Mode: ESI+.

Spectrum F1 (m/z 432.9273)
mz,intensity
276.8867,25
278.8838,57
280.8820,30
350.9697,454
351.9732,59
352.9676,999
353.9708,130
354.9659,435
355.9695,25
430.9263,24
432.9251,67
Likely inorganic or metal-containing ion. It comes off at 4.3 min.

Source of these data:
Species: Aplysina (sponge)
Preparation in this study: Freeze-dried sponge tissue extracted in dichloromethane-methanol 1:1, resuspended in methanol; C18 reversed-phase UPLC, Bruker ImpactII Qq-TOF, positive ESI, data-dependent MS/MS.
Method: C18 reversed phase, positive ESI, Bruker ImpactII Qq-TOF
Material: frozen sponge tissue
Extract: dichloromethane-methanol (1:1)
Study: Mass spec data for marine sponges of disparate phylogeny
Keywords: Marine sponge, Natural products
